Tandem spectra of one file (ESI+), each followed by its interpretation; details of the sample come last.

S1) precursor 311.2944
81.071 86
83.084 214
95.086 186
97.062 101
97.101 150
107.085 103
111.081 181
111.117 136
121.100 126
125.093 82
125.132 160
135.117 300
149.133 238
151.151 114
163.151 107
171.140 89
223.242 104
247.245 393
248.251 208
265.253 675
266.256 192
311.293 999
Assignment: Composition C20H39O2+; not identified further. This scan alone may not settle the call. RT 630 s.

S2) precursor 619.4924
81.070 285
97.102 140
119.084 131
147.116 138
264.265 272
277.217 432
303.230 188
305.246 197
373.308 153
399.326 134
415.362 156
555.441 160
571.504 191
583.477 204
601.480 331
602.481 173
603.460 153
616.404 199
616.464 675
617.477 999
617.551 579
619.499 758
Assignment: Mass differences fit H2O to 601.480. Low-mass fragments fit 147.116 C11H15+, 97.102 C7H13+, 81.070 C6H9+. RT 630 s.

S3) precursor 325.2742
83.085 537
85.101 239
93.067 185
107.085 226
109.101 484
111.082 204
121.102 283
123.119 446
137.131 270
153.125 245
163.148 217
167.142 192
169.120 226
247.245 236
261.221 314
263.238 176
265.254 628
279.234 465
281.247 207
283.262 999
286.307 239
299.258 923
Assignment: Ion formula probably C20H37O3+. RT 631 s.

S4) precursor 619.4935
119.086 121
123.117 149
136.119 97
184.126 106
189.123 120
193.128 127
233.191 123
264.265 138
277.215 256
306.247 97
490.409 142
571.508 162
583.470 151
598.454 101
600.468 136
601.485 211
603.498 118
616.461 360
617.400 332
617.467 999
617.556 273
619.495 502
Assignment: Composition C38H67O6+; not identified further. RT 631 s.

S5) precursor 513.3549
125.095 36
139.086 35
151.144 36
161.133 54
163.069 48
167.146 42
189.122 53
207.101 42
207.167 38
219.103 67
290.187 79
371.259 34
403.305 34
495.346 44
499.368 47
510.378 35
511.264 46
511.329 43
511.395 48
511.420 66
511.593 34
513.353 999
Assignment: Ion formula probably C30H50NaO5+. This scan alone may not settle the call. RT 631 s.

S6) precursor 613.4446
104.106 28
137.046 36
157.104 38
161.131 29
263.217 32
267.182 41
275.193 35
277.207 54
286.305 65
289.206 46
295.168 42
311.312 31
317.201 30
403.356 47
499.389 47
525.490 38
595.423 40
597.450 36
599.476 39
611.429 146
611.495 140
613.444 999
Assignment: Ion formula probably C38H61O6+. This scan alone may not settle the call. RT 631 s.

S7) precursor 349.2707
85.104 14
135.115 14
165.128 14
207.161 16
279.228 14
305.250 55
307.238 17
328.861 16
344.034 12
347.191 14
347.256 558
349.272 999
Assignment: Composition C20H38NaO3+; not identified further. Another ion of the same compound would help confirm this. RT 632 s.

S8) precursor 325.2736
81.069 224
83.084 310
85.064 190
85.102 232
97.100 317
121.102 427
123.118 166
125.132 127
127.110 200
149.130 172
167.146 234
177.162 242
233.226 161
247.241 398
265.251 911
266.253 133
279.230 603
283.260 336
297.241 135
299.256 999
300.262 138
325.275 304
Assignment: Composition C20H37O3+; not identified further. RT 632 s.
Assigned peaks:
  m/z 81.069 C6H9+
  m/z 83.084 C6H11+
  m/z 85.064 C5H9O+
  m/z 97.100 C7H13+
  m/z 121.102 C9H13+
  m/z 125.132 C9H17+
  m/z 233.226 C17H29+ (C3H8O3 lost)
  m/z 247.241 C18H31+ (C2H6O3 lost)
  m/z 265.251 C18H33O+ (C2H4O2 lost)
  m/z 279.230 C18H31O2+ (C2H6O lost)
  m/z 297.241 C18H33O3+ (C2H4 lost)
  m/z 325.275 precursor

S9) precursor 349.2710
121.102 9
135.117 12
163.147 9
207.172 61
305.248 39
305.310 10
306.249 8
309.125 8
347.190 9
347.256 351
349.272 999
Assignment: Composition C20H38NaO3+; not identified further. Another ion of the same compound would help confirm this. RT 633 s.

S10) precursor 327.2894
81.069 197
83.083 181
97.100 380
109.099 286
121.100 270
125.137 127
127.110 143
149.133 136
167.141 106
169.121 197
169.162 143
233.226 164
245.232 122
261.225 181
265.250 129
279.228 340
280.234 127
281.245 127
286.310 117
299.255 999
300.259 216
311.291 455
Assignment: Ion formula probably C20H39O3+. This scan alone may not settle the call. Some main peaks are unassigned, so the spectrum may be mixed. RT 633 s.

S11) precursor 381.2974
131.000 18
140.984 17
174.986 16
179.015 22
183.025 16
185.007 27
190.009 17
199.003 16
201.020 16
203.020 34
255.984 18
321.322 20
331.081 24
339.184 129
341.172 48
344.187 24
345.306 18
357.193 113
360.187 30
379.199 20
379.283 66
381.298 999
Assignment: Ion formula probably C21H42NaO4+. This scan alone may not settle the call. RT 634 s.

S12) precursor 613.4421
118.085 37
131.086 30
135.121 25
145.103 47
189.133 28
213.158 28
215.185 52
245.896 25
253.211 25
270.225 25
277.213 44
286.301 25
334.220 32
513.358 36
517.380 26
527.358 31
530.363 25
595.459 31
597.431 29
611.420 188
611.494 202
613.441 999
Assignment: Low-mass fragments fit 131.086 C10H11+. RT 634 s.

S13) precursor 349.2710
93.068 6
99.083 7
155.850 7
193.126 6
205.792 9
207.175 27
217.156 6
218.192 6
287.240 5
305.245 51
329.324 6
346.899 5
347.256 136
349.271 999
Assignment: Composition C20H38NaO3+; not identified further. Another ion of the same compound would help confirm this. RT 635 s.

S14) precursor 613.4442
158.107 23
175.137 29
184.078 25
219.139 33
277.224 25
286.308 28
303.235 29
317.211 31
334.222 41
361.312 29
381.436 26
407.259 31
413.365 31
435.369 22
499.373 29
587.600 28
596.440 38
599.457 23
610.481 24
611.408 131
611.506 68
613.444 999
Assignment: Ion formula probably C38H61O6+. This scan alone may not settle the call. RT 636 s.

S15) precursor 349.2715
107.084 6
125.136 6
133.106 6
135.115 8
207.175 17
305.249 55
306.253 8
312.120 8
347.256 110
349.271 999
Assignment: Composition C20H38NaO3+; not identified further. Another ion of the same compound would help confirm this. RT 636 s.

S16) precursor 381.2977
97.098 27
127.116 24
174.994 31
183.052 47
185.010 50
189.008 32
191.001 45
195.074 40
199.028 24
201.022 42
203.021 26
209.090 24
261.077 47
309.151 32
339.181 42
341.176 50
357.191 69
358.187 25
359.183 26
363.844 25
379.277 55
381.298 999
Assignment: Ion formula probably C21H42NaO4+. This scan alone may not settle the call. RT 636 s.

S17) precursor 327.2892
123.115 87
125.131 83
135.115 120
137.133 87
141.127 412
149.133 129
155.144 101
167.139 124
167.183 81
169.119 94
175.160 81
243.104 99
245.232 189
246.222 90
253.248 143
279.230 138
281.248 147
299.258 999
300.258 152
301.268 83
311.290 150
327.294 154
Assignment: Ion formula probably C20H39O3+. RT 636 s.
Assigned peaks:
  m/z 137.133 C10H17+
  m/z 141.127 C9H17O+
  m/z 149.133 C11H17+
  m/z 279.230 C18H31O2+ (C2H8O lost)
  m/z 281.248 C18H33O2+ (C2H6O lost)
  m/z 299.258 C18H35O3+ (C2H4 lost)

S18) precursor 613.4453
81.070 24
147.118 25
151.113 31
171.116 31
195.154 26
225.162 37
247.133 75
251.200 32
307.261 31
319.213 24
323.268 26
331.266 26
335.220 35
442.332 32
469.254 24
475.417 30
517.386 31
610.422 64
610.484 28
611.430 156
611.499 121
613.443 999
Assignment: Ion formula probably C38H61O6+. RT 638 s.

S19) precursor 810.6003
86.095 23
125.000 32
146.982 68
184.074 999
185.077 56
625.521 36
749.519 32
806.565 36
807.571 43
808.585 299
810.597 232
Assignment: Composition C46H85NO8P+; not identified further. This scan alone may not settle the call. RT 638 s.

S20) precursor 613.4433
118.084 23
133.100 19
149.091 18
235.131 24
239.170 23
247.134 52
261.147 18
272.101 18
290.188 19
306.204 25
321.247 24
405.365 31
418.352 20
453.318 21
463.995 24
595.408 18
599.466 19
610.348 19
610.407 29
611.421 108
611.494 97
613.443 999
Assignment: Ion formula probably C38H61O6+. This scan alone may not settle the call. RT 639 s.

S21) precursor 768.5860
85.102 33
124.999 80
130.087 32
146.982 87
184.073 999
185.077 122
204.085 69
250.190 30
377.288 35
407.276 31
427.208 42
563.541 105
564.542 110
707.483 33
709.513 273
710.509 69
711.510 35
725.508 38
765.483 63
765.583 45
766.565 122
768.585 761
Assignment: Tentatively the lipid PC O-36:4 (C44H82NO7P, [M+H]+). This scan alone may not settle the call. RT 639 s.
Assigned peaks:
  m/z 124.999 C2H6O4P+
  m/z 184.073 C5H15NO4P+
  m/z 709.513 C41H74O7P+ (C3H9N lost)
  m/z 710.509 C40H73NO7P+ (C4H10 lost)
  m/z 768.585 precursor

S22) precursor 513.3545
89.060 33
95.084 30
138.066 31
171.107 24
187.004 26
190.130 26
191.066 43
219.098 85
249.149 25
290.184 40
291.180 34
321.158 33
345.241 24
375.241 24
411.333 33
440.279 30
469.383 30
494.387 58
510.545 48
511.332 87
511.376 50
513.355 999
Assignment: Ion formula probably C30H50NaO5+. This scan alone may not settle the call. RT 641 s.

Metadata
Source: Mus musculus
Acquired on: maXis
Study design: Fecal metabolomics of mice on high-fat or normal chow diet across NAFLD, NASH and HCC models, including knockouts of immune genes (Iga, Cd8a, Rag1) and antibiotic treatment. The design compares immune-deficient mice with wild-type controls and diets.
Time: 11 months
Extract: ethanol-water (9:1)
Treatment: high-fat diet
Health: HCC
Strain: C57Bl/6
Method: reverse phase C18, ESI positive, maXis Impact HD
Antibiotics: none
Material: feces
Study: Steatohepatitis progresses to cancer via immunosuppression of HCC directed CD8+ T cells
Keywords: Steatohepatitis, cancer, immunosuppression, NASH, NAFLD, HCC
